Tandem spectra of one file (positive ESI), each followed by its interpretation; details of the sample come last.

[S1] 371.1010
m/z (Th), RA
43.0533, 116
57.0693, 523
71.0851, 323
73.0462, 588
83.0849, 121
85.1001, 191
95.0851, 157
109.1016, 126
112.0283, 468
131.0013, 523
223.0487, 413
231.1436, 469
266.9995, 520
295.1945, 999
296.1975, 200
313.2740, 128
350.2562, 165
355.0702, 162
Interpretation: Reads as metal adduct ion. Confidence 0.94. Observed at 4.4 min.

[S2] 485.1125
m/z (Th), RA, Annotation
67.0540, 865, C5H7+
75.0421, 735, 
129.0688, 999, 
146.9733, 631, 
186.2062, 163, 
187.2209, 336, 
208.0327, 725, 
209.0301, 742, 
210.0293, 665, 
211.0315, 613, 
212.0278, 235, 
224.0665, 282, 
226.0585, 201, 
283.0623, 566, 
285.0464, 401, 
286.0446, 971, 
287.0391, 376, 
485.1111, 196, C23H21F3N2NaO3S+ precursor
Interpretation: Tentative composition C23H21F3N2NaO3S+. This ion alone may not settle the call. Confidence 0.82. Observed at 4.4 min.

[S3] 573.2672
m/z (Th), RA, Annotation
55.0537, 20, 
57.0690, 13, 
83.0489, 337, C5H7O+ (piece *C(=O)C(C)=CC)
83.0834, 24, 
127.1114, 33, 
209.0797, 12, 
215.0677, 11, 
215.1644, 32, 
237.1457, 999, C12H22NaO3+
238.1497, 19, 
243.1577, 16, 
283.1505, 34, 
291.1225, 143, C16H19O5+ (piece *C(C)C(OC(=O)C(C)=CC)c1cc(OC)c2c(c1)OCO2)
365.1937, 12, 
473.2142, 329, 
474.2187, 18, 
573.2666, 200, C29H42NaO10+ precursor
Interpretation: [M+Na]+ of C29H42O10, probably Neohelmanthicin B, CC=C(C)C(=O)OC(c1cc(OC)c2c(c1)OCO2)C(C)OC(=O)C(C)(O)C(C)OC(=O)CCCCCCC. Likely class: Benzodioxoles. Confidence 0.71. Observed at 4.5 min.
Possible structures for C29H42O10 [M+Na]+ (probability): Neohelmanthicin B, CC=C(C)C(=O)OC(c1cc(OC)c2c(c1)OCO2)C(C)OC(=O)C(C)(O)C(C)OC(=O)CCCCCCC: 71%; other: 29%

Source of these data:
Organism: Thapsia garganica
Preparation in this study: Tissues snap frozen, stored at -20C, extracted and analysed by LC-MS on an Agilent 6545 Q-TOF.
Project: Thapsia Chemical Defense
Accession: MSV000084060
